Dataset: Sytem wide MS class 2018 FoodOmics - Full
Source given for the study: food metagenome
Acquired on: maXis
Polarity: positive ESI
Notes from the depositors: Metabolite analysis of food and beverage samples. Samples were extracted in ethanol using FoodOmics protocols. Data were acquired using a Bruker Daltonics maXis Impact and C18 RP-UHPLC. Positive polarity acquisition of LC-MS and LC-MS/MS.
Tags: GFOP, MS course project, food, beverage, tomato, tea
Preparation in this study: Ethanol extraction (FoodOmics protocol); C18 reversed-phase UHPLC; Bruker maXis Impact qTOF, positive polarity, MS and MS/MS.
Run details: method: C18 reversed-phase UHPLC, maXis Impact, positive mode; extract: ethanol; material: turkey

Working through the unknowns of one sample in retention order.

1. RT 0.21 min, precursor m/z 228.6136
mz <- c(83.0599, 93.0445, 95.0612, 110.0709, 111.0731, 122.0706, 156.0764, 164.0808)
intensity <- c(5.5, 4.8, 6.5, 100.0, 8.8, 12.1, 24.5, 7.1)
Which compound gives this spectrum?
Formula: undetermined. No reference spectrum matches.

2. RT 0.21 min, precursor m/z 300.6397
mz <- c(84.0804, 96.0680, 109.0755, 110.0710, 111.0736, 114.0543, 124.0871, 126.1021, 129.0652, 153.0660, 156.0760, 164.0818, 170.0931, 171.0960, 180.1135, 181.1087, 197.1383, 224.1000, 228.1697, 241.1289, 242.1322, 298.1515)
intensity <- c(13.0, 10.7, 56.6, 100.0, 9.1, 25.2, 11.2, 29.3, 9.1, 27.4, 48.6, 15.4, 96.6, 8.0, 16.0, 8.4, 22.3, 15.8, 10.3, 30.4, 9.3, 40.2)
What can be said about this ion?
Fragments with one fitting formula: 84.0804 C5H10N+. Formula: undetermined. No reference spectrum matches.

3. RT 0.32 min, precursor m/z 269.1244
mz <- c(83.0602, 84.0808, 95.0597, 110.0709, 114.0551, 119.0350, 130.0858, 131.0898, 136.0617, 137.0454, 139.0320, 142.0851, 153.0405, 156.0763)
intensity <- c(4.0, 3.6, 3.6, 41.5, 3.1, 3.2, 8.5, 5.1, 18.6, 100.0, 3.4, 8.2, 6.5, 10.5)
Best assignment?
[M+H]+ of C11H16N4O4; a weak lead is N-Acetyl-L-carnosine, CC(=O)NCCC(=O)NC(Cc1cnc[nH]1)C(=O)O or something close to it. This scan alone may not settle the call.
Peak assignments: 83.0602 = C4H7N2+; 110.0709 = C5H8N3+; 130.0858 = C6H12NO2+; 137.0454 = C5H5N4O+; 142.0851 = C7H12NO2+; 153.0405 = C5H5N4O2+; 156.0763 = C6H10N3O2+
Structure candidates for C11H16N4O4 [M+H]+, most likely first: 40% N-Acetyl-L-carnosine, CC(=O)NCCC(=O)NC(Cc1cnc[nH]1)C(=O)O; 60% other

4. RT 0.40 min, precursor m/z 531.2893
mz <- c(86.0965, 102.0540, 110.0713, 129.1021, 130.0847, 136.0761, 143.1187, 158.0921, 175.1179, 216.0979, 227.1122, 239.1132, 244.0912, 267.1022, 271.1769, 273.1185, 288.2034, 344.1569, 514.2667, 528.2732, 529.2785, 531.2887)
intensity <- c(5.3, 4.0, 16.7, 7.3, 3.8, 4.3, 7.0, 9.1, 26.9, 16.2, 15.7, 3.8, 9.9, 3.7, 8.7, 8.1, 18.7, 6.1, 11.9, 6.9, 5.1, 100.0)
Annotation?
Fragments with one fitting formula: 143.1187 C7H15N2O+, 102.0540 C4H8NO2+, 86.0965 C5H12N+. Formula: undetermined. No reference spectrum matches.

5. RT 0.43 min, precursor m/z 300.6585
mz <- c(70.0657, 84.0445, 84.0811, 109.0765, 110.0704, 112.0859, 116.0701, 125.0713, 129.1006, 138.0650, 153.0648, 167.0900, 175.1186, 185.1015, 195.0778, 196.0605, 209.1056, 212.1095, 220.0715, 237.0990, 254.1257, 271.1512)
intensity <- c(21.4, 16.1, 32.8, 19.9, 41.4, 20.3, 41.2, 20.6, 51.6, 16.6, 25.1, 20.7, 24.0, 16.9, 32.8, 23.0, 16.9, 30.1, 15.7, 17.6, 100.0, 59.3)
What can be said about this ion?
Fragments with one fitting formula: 84.0811 C5H10N+, 84.0445 C4H6NO+, 70.0657 C4H8N+. Formula: undetermined. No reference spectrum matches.

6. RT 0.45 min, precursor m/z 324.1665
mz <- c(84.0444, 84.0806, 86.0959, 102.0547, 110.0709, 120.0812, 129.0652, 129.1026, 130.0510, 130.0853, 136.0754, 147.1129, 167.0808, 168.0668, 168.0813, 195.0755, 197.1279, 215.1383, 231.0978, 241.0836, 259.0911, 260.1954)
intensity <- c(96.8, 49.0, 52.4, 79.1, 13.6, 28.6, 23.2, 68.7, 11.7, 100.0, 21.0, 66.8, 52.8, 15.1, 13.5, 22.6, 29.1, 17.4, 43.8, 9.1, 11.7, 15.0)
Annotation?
Fragments with one fitting formula: 120.0812 C8H10N+, 102.0547 C4H8NO2+, 86.0959 C5H12N+, 84.0806 C5H10N+, 84.0444 C4H6NO+. Formula: undetermined. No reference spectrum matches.

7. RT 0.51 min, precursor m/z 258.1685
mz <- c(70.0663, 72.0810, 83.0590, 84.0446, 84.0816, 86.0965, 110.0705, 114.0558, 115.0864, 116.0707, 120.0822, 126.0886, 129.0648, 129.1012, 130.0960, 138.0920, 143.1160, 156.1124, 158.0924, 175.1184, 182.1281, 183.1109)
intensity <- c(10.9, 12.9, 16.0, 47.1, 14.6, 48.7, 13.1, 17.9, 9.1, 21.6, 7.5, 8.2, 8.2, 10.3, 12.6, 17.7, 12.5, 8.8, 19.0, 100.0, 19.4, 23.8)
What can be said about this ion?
Tentative composition C13H24NO4+. The call may need more than this one scan.
Peak assignments: 70.0663 = C4H8N+; 72.0810 = C4H10N+; 84.0446 = C4H6NO+; 84.0816 = C5H10N+; 86.0965 = C5H12N+; 114.0558 = C5H8NO2+; 116.0707 = C5H10NO2+; 138.0920 = C8H12NO+

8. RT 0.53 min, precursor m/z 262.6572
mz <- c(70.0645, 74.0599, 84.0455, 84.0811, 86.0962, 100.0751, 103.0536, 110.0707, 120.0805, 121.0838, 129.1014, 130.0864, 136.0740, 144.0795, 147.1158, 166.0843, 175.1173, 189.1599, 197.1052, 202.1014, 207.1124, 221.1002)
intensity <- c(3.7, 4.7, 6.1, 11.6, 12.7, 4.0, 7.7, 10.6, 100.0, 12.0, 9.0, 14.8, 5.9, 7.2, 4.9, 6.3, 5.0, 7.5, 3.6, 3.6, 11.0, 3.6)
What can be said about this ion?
Formula: undetermined. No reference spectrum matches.
